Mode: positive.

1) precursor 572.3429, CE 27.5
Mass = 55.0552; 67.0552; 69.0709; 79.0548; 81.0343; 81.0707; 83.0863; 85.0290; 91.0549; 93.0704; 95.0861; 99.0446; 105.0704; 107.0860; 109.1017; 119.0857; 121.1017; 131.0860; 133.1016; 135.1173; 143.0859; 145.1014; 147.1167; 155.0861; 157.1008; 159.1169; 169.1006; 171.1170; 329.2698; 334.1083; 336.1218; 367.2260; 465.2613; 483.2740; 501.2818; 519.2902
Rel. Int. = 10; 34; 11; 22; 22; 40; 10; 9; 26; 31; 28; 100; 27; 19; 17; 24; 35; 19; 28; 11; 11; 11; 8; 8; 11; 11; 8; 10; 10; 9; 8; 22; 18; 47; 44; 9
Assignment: Small ions: 171.1170 C13H15+, 169.1006 C13H13+, 159.1169 C12H15+, 157.1008 C12H13+, 155.0861 C12H11+, 147.1167 C11H15+, 145.1014 C11H13+, 143.0859 C11H11+, 135.1173 C10H15+, 133.1016 C10H13+, 131.0860 C10H11+, 121.1017 C9H13+, 119.0857 C9H11+, 109.1017 C8H13+, 107.0860 C8H11+, 105.0704 C8H9+, 99.0446 C5H7O2+, 95.0861 C7H11+, 93.0704 C7H9+, 91.0549 C7H7+, 85.0290 C4H5O2+, 79.0548 C6H7+.

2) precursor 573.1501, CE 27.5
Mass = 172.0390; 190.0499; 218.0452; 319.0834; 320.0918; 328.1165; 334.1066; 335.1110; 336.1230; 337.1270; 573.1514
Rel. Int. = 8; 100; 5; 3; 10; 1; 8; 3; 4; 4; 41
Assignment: Candidate ion formulas, none certain: C30H25N2O10+ 0.21.

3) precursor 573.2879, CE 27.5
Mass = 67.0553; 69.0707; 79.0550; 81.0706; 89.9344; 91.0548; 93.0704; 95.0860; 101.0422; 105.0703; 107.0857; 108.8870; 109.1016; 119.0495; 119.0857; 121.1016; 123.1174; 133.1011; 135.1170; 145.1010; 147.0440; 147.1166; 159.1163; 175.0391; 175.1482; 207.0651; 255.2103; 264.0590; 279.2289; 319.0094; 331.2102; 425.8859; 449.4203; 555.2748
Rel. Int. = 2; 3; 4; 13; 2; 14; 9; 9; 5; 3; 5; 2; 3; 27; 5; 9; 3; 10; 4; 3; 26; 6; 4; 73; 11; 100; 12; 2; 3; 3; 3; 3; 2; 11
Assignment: Candidate ion formulas, none certain: C32H45O7S+ 0.51; C26H46NaO12+ 0.24. Under C32H45O7S+: fragment formulas: 255.2103 C19H27+, 207.0651 C11H11O4+, 175.1482 C13H19+, 175.0391 C10H7O3+, 147.1166 C11H15+, 147.0440 C9H7O2+, 133.1011 C10H13+, 121.1016 C9H13+, 119.0857 C9H11+, 119.0495 C8H7O+, 107.0857 C8H11+, 101.0422 C5H9S+, 95.0860 C7H11+, 93.0704 C7H9+, 91.0548 C7H7+, 81.0706 C6H9+.

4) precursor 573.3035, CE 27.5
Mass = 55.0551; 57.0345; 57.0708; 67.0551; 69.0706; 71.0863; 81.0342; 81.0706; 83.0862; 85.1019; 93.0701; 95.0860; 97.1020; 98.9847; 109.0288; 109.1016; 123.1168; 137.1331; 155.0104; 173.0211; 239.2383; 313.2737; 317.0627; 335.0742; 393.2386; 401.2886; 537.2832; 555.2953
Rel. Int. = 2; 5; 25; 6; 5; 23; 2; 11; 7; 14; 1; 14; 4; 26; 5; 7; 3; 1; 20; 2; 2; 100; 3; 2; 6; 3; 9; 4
annotation = -; C3H5O+; C4H9+; C5H7+; C5H9+; C5H11+; -; C6H9+; C6H11+; C6H13+; -; C7H11+; C7H13+; H4O4P+; C6H5O2+; C8H13+; -; -; C3H8O5P+; -; -; C19H37O3+; -; -; -; -; C25H46O10P+ loss of 2 H2O; -
Assignment: Probably LPI 16:0, C25H49O12P, as [M+H]+.

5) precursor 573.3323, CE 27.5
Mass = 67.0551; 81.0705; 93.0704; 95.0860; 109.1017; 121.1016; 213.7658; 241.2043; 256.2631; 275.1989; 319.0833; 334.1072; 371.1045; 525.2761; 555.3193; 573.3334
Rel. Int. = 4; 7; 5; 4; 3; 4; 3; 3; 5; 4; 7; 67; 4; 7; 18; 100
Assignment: Small ions: 121.1016 C9H13+, 109.1017 C8H13+, 95.0860 C7H11+, 93.0704 C7H9+, 81.0705 C6H9+.

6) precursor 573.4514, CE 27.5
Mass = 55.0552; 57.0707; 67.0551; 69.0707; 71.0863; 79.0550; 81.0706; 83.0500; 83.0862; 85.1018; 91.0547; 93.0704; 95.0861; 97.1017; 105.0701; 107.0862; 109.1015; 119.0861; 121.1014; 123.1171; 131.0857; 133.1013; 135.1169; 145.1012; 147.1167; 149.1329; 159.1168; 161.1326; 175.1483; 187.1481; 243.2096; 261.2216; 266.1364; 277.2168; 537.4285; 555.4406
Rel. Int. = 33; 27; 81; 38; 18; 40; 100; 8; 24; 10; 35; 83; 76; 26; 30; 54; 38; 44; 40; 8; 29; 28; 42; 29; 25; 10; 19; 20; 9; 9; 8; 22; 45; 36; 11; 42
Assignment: Mass differences fit H2O to 555.4406. Small ions: 161.1326 C12H17+, 159.1168 C12H15+, 149.1329 C11H17+, 147.1167 C11H15+, 145.1012 C11H13+, 135.1169 C10H15+, 133.1013 C10H13+, 131.0857 C10H11+, 123.1171 C9H15+, 121.1014 C9H13+, 119.0861 C9H11+, 109.1015 C8H13+, 107.0862 C8H11+, 105.0701 C8H9+, 97.1017 C7H13+, 95.0861 C7H11+, 93.0704 C7H9+, 91.0547 C7H7+, 85.1018 C6H13+, 83.0862 C6H11+, 81.0706 C6H9+, 79.0550 C6H7+.

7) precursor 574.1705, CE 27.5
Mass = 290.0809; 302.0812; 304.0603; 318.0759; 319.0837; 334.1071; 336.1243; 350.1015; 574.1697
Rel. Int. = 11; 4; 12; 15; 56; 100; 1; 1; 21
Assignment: Candidate ion formulas, none certain: C31H28NO10+ 0.72. Under C31H28NO10+: fragments: 334.1071 C20H16NO4+, 318.0759 C19H12NO4+, 304.0603 C18H10NO4+, 290.0809 C18H12NO3+.

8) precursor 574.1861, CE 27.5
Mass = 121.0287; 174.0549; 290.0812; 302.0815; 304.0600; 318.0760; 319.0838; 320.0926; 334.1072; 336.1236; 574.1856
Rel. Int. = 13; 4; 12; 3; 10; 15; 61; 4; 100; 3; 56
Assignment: Candidate ion formulas, none certain: C35H28NO7+ 0.61. Under C35H28NO7+: main product ions: 334.1072 C20H16NO4+, 320.0926 C19H14NO4+, 318.0760 C19H12NO4+, 304.0600 C18H10NO4+, 290.0812 C18H12NO3+, 121.0287 C7H5O2+.

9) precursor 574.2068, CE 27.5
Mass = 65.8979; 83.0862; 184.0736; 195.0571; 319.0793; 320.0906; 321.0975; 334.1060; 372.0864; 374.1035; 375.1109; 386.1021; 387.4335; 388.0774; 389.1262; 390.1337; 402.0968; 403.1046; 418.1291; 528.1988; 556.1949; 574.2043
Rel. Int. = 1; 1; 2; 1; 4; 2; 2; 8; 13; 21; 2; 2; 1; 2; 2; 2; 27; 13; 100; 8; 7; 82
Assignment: Candidate ion formulas, none certain: C30H33NNaO9+ 0.09.

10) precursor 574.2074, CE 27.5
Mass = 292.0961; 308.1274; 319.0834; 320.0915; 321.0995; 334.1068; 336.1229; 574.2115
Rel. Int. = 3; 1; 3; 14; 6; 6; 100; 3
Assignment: Candidate ion formulas, none certain: C32H32NO9+ 0.60. If right, neutral C32H31NO9, [M+H]+. Under C32H32NO9+: fragments: 336.1229 C20H18NO4+, 334.1068 C20H16NO4+, 320.0915 C19H14NO4+.

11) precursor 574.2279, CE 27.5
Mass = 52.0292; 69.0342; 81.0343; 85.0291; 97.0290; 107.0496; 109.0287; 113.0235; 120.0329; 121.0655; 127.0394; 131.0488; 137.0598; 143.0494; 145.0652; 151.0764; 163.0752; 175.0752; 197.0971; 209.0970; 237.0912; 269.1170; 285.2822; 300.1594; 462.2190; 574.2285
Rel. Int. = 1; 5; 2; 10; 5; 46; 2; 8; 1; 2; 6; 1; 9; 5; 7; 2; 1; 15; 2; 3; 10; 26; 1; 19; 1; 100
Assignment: Candidate ion formulas, none certain: C29H36NO11+ 0.81. Under C29H36NO11+: fragments: 300.1594 C18H22NO3+, 269.1170 C17H17O3+, 237.0912 C16H13O2+, 209.0970 C15H13O+, 197.0971 C14H13O+, 175.0752 C11H11O2+, 145.0652 C10H9O+, 143.0494 C10H7O+, 137.0598 C8H9O2+, 127.0394 C6H7O3+, 121.0655 C8H9O+, 113.0235 C5H5O3+, 109.0287 C6H5O2+, 107.0496 C7H7O+, 97.0290 C5H5O2+, 85.0291 C4H5O2+, 81.0343 C5H5O+, 69.0342 C4H5O+.

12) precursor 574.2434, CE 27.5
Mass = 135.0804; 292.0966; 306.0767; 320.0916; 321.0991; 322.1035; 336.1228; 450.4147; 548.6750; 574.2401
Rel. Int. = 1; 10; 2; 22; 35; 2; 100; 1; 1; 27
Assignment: Candidate ion formulas, none certain: C33H36NO8+ 0.68. If right, neutral C33H35NO8, [M+H]+. Under C33H36NO8+: fragment formulas: 336.1228 C20H18NO4+, 320.0916 C19H14NO4+, 292.0966 C18H14NO3+.

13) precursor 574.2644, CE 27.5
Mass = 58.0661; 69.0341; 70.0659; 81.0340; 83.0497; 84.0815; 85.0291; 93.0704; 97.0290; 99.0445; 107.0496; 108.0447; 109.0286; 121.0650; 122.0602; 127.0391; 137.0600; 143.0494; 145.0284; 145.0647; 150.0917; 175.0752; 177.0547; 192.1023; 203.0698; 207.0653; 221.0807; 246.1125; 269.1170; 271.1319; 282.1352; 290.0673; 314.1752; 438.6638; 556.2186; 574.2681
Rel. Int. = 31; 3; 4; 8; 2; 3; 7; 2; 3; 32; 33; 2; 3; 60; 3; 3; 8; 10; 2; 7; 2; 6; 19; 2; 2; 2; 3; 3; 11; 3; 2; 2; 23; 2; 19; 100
annotation = C3H8N+; C4H5O+; C4H8N+; C5H5O+; -; C5H10N+; C4H5O2+; -; C5H5O2+; C5H7O2+; C7H7O+; -; C6H5O2+; C8H9O+; C7H8NO+; C6H7O3+; C8H9O2+; C10H7O+; -; C10H9O+; -; C11H11O2+; C10H9O3+; -; C12H11O3+; -; C12H13O4+; C14H16NO3+; C17H17O3+; -; -; -; C19H24NO3+; -; -; C30H40NO10+ (precursor)
Assignment: Tentative composition C30H40NO10+.

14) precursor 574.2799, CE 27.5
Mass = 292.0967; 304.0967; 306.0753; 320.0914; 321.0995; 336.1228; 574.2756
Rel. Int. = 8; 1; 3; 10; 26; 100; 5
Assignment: Candidate ion formulas, none certain: C34H40NO7+ 0.65. If right, neutral C34H39NO7, [M+H]+. Under C34H40NO7+: assigned ions: 336.1228 C20H18NO4+, 320.0914 C19H14NO4+, 292.0967 C18H14NO3+.

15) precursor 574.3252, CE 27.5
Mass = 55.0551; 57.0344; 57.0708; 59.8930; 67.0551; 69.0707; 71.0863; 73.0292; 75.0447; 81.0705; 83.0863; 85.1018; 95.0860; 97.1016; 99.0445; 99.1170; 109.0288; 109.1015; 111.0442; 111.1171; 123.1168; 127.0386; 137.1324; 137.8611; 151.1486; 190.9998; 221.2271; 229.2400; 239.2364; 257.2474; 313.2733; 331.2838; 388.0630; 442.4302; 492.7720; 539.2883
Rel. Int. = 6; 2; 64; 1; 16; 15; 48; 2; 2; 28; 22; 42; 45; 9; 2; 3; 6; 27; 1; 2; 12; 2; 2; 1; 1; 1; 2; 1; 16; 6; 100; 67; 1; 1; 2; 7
annotation = C4H7+; -; C4H9+; -; C5H7+; C5H9+; C5H11+; -; -; C6H9+; C6H11+; C6H13+; C7H11+; C7H13+; -; -; C6H5O2+; C8H13+; -; -; C9H15+; -; -; -; -; -; -; -; C16H31O+; C16H33O2+; C19H37O3+; C19H39O4+; -; -; -; C25H47O10S+ loss of H2O + NH3
Assignment: A weak lead: SQMG 16:0, C25H48O11S, [M+NH4]+.

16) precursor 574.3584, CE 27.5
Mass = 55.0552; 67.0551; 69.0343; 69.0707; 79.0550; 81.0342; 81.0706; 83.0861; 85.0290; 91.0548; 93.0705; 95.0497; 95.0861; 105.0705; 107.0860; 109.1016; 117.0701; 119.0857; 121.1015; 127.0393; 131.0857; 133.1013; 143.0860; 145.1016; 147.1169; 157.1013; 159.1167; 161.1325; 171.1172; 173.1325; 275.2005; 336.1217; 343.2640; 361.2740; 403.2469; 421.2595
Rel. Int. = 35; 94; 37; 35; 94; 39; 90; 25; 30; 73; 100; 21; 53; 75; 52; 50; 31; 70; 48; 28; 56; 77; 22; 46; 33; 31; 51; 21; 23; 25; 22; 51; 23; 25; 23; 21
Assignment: Small ions: 173.1325 C13H17+, 171.1172 C13H15+, 161.1325 C12H17+, 159.1167 C12H15+, 157.1013 C12H13+, 147.1169 C11H15+, 145.1016 C11H13+, 143.0860 C11H11+, 133.1013 C10H13+, 131.0857 C10H11+, 127.0393 C6H7O3+, 121.1015 C9H13+, 119.0857 C9H11+, 117.0701 C9H9+, 109.1016 C8H13+, 107.0860 C8H11+, 105.0705 C8H9+, 95.0861 C7H11+, 95.0497 C6H7O+, 93.0705 C7H9+, 91.0548 C7H7+, 85.0290 C4H5O2+, 83.0861 C6H11+, 81.0706 C6H9+, 81.0342 C5H5O+.

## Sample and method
Source given for the study: Coptis chinensis
Mass spectrometer: Q Exactive
Title: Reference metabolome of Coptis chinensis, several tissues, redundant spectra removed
